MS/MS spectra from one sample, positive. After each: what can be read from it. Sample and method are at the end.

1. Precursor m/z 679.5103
[679.5081, 100] "C36H67N6O6+ (precursor)";[322.2469, 15] "C18H32N3O2+";[209.1641, 11] "C12H21N2O+";[435.3310, 6] "C24H43N4O3+";[548.4082, 4] "C34H52N4O2+•";[341.2395, 3] "C16H31N5O3+•";[661.4876, 2];[323.2504, 2];[228.1561, 2];[226.1884, 2]
-> Ion formula probably C36H67N6O6+. A better scan would help confirm this. Estimated probability 0.79. tR 4.6 min.

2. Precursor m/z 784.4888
[89.0592, 100] "C4H9O2+";[133.0854, 84] "C6H13O3+";[87.0436, 20] "C4H7O2+";[177.1115, 17] "C8H17O4+";[131.0698, 6] "C6H11O3+";[107.0697, 6] "C4H11O3+";[175.0960, 4];[117.0904, 3]
-> [M+NH4]+ of C34H70O18, probably HO-PEG17-OH, OCCOCCOCCOCCOCCOCCOCCOCCOCCOCCOCCOCCOCCOCCOCCOCCOCCO. Class: Organooxygen compounds. Estimated probability 0.87. tR 4.7 min.
Ranked candidates for C34H70O18 [M+NH4]+: HO-PEG17-OH, OCCOCCOCCOCCOCCOCCOCCOCCOCCOCCOCCOCCOCCOCCOCCOCCOCCO (0.87); something else (0.13)

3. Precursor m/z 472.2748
[117.0542, 100] "C5H9O3+";[161.0805, 13] "C7H13O4+";[118.0575, 8];[160.1118, 6] "C11H14N+";[472.2760, 6] "C20H42NO11+ (precursor)"
-> Likely formula C20H38O11 ([M+NH4]+, ion C20H42NO11+). Estimated probability 0.88. tR 4.7 min.
Ranked candidates for C20H38O11 [M+NH4]+: CCOC(=O)CCOCCOCCOCCOCCOCCOCCOCC(=O)OC (0.09); COC(=O)COCCOCCOCCOCCOCCOCCOCCOCC(C)=O (in silico) (0.05); COC(=O)CCCOCCOCCOCCOCCOCCOCCOCC(=O)OC (in silico) (0.03); something else (0.83)

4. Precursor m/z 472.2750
[117.0542, 100] "C5H9O3+";[161.0804, 13] "C7H13O4+";[472.2741, 7] "C20H42NO11+ (precursor)";[118.0574, 5];[59.0488, 3]
-> Likely formula C20H38O11 ([M+NH4]+, ion C20H42NO11+). Estimated probability 0.88. tR 4.7 min.
Ranked candidates for C20H38O11 [M+NH4]+: CCOC(=O)CCOCCOCCOCCOCCOCCOCCOCC(=O)OC (0.09); COC(=O)COCCOCCOCCOCCOCCOCCOCCOCC(C)=O (in silico) (0.05); COC(=O)CCCOCCOCCOCCOCCOCCOCCOCC(=O)OC (in silico) (0.03); something else (0.83)

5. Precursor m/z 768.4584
[117.0542, 100] "C5H9O3+";[89.0593, 34] "C4H9O2+";[133.0855, 28] "C6H13O3+";[87.0436, 10] "C4H7O2+";[161.0803, 9] "C7H13O4+";[59.0488, 6] "C3H7O+";[177.1118, 5] "C8H17O4+"
-> [M+NH4]+ of C33H66O18; best candidate, uncertain: COC(=O)COCCOCCOCCOCCOCCOCCOCCOCCOCCOCCOCCOCCOCCOCCOCCO. Estimated probability 0.52. tR 5.1 min.
Ranked candidates for C33H66O18 [M+NH4]+: COC(=O)COCCOCCOCCOCCOCCOCCOCCOCCOCCOCCOCCOCCOCCOCCOCCO (0.52); O=C(O)CCOCCOCCOCCOCCOCCOCCOCCOCCOCCOCCOCCOCCOCCOCCOCCO (0.09); something else (0.39)

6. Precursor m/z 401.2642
[242.1743, 100] "C13H24NO3+";[114.0908, 29] "C6H12NO+";[259.2004, 11] "C13H27N2O3+";[369.2351, 6];[146.1168, 5] "C7H16NO2+";[241.1910, 4];[129.0904, 4]
-> Tentatively COC(=O)CCCCCNC(=O)CCCCC(=O)NCCCCCC(=O)OC or a related isomer (C20H36N2O6, [M+H]+). Estimated probability 0.52. tR 5.6 min.

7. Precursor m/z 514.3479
[355.2581, 100] "C19H35N2O4+";[114.0909, 40] "C6H12NO+";[242.1746, 39] "C13H24NO3+";[259.2007, 18] "C13H27N2O3+";[372.2847, 14] "C19H38N3O4+";[354.2741, 13] "C19H36N3O3+";[228.1589, 9] "C12H22NO3+";[341.2425, 8] "C18H33N2O4+";[514.3423, 6] "C26H48N3O7+ (precursor)";[241.1909, 6] "C13H25N2O2+"
-> [M+H]+ of C26H47N3O7, probably COC(=O)CCCCCNC(=O)CCCCCNC(=O)CCCCCNC(=O)CCCCC(=O)OC. Estimated probability 0.74. tR 5.8 min.
Ranked candidates for C26H47N3O7 [M+H]+: COC(=O)CCCCCNC(=O)CCCCCNC(=O)CCCCCNC(=O)CCCCC(=O)OC (0.74); something else (0.26)

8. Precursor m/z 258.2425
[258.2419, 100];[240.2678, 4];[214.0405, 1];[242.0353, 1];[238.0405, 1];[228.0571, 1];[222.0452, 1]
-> Ion formula probably C15H32NO2+. A better scan would help confirm this. tR 6.2 min.

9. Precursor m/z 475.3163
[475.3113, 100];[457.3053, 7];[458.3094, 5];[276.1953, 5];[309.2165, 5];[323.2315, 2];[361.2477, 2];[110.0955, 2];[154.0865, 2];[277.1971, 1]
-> Mass differences fit H2O to 457.3053. Small ions: 110.0955 C7H12N+. tR 6.3 min.

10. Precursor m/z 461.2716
[461.2714, 100] "C21H42NaO9+ (precursor)";[389.2498, 28] "C18H38NaO7+ (loss of C3H4O2)";[390.2531, 5]
-> Tentatively CCCCCCOCCOCCOCCOCCOCCOCCOCCC(=O)O or a related isomer (C21H42O9, [M+Na]+). Estimated probability 0.51. tR 6.5 min.
Ranked candidates for C21H42O9 [M+Na]+: CCCCCCOCCOCCOCCOCCOCCOCCOCCC(=O)O (0.38); CC(O)COC(C)COC(C)COC(C)COC(C)COC(C)COCCC(=O)O (0.17); CC(O)COC(C)COC(C)COC(C)COC(C)COC(C)COC(C)C(=O)O (in silico) (0.03); something else (0.42)

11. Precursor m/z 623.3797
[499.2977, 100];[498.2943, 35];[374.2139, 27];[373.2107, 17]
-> Ion formula C35H51N4O6+; adduct and structure open. A better scan would help confirm this. tR 6.8 min.

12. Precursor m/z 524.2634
[524.2623, 100] "C30H38NO7+ (precursor)";[436.2465, 20] "C27H34NO4+ (loss of C3H4O3)";[420.2517, 16] "C27H34NO3+";[394.2362, 6] "C25H32NO3+";[464.2413, 6] "C28H34NO5+ (loss of C2H4O2)";[437.2491, 6];[421.2553, 5];[465.2447, 3];[395.2394, 2]
-> Ion formula probably C30H38NO7+. Estimated probability 0.69. tR 6.9 min.

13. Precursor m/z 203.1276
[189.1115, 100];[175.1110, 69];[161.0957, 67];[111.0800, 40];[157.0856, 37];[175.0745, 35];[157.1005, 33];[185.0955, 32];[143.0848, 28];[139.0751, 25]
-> Ion formula probably C10H19O4+. The call may need more than this one scan. tR 7.2 min.

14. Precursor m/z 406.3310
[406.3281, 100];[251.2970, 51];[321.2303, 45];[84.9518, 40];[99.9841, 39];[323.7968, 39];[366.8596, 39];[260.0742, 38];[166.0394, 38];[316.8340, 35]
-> Ion formula C25H44NO3+; adduct and structure open. A better scan would help confirm this. tR 7.9 min.

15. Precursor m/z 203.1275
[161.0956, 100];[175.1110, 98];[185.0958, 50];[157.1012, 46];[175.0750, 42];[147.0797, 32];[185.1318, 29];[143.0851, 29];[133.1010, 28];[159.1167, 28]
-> Ion formula probably C10H19O4+. Possibly formed in the source. tR 8.1 min.

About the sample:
Source given for the study: environmental samples
Acquired on: LTQ Orbitrap Elite
Study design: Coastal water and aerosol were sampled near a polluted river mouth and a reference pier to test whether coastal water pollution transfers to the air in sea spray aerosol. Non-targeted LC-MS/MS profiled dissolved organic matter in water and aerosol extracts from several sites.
Extract: PPL solid-phase extraction
Setting: pier ocean water
Method: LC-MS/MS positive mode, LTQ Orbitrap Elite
Site: Imperial Beach
Material: seawater or river water
Latitude and longitude as deposited: 32.58 N, 117.14 W
Title: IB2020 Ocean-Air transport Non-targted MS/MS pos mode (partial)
